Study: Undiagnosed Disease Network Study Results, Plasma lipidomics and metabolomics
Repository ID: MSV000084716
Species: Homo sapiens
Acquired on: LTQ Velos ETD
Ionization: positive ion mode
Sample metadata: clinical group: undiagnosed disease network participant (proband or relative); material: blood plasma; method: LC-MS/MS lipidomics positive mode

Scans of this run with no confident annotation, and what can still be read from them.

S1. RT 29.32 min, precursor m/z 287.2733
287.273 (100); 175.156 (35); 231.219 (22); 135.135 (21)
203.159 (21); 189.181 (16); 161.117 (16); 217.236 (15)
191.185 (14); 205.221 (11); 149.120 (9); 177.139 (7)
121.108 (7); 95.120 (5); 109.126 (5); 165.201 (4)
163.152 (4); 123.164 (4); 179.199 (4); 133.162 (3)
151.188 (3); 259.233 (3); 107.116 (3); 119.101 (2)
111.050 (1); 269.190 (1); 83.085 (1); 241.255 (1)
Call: Ion formula C21H35+; adduct and structure open. A better scan would help confirm this. Much of the strong signal is not assigned to this ion.

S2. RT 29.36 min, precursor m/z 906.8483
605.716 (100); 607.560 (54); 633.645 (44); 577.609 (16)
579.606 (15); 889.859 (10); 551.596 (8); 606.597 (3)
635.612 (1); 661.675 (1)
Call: Ion formula C57H112NO6+; adduct and structure open.

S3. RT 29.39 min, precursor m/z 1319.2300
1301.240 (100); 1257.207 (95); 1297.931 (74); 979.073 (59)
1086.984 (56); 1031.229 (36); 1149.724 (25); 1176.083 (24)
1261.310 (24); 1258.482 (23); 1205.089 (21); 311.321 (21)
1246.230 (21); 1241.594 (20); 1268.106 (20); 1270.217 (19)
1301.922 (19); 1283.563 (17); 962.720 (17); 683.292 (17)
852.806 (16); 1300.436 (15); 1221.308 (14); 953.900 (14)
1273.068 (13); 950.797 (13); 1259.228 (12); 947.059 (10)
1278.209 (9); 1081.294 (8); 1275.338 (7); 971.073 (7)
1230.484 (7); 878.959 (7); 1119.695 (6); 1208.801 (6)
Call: Ion formula C90H160NO4+; adduct and structure open. Another ion of the same compound would help confirm this.

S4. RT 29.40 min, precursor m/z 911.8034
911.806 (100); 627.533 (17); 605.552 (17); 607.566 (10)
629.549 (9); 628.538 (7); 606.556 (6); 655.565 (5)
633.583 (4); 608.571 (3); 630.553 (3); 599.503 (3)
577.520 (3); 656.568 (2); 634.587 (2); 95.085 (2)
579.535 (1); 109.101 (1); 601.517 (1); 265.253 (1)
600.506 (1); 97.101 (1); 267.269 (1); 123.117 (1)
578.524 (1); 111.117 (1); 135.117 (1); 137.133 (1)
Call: Likely formula C57H108O6 ([M+Na]+, ion C57H108NaO6+). Likely class: Glycerolipids. (p = 0.87)

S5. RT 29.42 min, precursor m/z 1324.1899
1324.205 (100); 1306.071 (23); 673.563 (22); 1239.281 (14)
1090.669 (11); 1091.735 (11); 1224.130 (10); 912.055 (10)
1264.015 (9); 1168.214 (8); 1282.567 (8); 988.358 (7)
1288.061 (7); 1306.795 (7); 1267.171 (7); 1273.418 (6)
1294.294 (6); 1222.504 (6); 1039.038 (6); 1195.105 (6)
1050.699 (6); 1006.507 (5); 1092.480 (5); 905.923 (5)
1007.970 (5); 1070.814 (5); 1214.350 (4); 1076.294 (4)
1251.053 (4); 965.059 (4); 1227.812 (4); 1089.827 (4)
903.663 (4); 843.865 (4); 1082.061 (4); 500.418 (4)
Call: Best ion formula, uncertain: C90H156NaO4+. Another ion of the same compound would help confirm this.

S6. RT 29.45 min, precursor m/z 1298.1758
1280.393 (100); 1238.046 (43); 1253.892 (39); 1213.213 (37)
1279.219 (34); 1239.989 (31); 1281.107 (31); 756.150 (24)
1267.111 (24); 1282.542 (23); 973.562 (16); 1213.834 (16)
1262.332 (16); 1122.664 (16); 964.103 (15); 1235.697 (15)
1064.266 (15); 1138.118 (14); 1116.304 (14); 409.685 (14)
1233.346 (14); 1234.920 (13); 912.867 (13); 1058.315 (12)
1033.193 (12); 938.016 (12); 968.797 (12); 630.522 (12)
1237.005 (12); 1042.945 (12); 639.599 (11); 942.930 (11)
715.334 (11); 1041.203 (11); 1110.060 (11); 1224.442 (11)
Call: Best ion formula, uncertain: C90H153O4+. Another ion of the same compound would help confirm this.

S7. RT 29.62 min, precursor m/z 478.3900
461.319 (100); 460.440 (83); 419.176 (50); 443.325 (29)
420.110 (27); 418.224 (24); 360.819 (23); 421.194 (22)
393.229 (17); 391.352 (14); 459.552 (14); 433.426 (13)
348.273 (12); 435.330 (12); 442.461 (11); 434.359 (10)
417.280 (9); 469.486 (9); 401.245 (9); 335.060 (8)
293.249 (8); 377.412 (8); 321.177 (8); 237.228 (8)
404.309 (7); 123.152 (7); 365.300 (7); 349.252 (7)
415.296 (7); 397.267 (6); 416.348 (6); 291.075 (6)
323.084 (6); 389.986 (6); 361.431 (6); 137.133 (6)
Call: Best ion formula, uncertain: C29H52NO4+. A better scan would help confirm this.

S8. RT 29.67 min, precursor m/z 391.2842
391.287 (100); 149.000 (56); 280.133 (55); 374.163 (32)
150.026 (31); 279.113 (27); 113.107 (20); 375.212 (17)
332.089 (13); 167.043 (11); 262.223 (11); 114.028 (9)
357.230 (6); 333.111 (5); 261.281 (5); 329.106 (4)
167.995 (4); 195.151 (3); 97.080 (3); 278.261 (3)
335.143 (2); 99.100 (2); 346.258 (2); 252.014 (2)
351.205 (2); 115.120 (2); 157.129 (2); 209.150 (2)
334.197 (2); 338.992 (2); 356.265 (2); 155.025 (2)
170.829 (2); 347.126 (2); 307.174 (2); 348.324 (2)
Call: Ion formula C24H39O4+; adduct and structure open. A better scan would help confirm this. Much of the strong signal is not assigned to this ion.

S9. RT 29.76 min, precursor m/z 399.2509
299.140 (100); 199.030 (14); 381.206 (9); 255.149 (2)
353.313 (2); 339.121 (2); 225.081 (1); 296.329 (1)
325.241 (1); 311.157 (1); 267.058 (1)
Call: Ion formula C18H40O7P+; adduct and structure open. A better scan would help confirm this. Much of the strong signal is not assigned to this ion.

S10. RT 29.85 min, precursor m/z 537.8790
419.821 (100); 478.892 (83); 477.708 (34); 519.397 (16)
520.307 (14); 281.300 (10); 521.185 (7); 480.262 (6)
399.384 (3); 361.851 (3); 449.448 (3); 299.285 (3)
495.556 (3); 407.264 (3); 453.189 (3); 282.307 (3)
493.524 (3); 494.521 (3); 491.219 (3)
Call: Reads as inorganic or metal-containing ion. (p = 0.80)

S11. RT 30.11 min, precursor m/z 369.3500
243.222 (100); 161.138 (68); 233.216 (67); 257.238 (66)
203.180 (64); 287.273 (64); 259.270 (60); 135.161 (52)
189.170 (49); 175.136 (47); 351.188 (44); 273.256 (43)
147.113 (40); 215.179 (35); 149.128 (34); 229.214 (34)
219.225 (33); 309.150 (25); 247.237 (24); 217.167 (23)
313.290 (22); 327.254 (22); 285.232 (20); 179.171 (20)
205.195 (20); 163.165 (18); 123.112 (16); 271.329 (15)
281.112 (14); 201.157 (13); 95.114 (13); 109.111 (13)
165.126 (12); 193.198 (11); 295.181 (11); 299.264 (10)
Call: By mass alone: 149.128 C6H17N2O2+, 147.113 C6H15N2O2+. Formula: undetermined. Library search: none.

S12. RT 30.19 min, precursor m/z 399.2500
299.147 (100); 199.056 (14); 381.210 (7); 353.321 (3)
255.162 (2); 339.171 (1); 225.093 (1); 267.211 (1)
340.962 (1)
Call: Ion formula C18H40O7P+; adduct and structure open. A better scan would help confirm this. Much of the strong signal is not assigned to this ion.

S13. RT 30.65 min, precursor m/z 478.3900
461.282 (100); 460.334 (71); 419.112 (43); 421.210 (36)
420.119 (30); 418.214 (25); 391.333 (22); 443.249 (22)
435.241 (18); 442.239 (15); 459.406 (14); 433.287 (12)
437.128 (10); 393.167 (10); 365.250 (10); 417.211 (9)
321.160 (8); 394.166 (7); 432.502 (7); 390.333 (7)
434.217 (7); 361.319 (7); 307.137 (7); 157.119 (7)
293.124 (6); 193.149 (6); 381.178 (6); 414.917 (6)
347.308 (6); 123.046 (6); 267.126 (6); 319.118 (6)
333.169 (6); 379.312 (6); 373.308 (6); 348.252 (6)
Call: Best ion formula, uncertain: C29H52NO4+. A better scan would help confirm this.

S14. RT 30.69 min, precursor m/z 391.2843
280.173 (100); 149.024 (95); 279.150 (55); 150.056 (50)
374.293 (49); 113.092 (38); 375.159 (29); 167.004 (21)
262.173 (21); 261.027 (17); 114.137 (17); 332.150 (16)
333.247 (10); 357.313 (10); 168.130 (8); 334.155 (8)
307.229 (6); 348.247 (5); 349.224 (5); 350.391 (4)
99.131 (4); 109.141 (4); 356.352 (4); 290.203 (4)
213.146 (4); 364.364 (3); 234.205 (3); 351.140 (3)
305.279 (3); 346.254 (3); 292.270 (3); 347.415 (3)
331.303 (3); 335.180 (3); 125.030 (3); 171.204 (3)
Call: Best ion formula, uncertain: C24H39O4+. Much of the strong signal is not assigned to this ion.

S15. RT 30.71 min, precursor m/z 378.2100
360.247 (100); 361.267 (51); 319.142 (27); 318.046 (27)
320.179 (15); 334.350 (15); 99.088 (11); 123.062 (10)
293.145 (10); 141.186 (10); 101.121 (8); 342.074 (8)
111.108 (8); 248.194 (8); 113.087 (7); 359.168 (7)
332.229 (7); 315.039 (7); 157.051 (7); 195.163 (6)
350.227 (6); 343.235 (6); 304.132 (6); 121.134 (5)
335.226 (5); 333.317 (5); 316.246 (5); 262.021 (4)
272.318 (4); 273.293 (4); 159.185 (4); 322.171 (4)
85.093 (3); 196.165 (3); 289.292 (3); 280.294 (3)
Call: Best ion formula, uncertain: C17H32NO8+. A better scan would help confirm this.

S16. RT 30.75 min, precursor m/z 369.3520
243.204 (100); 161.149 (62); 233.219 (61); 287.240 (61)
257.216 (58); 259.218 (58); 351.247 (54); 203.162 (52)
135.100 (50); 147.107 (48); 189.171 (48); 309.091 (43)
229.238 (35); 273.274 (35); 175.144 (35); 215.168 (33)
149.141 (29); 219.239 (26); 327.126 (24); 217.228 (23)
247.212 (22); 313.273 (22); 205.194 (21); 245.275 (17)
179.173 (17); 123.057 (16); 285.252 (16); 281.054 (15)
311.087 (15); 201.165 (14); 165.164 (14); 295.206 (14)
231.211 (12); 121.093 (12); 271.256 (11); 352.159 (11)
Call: Best ion formula, uncertain: C27H45+. A better scan would help confirm this.
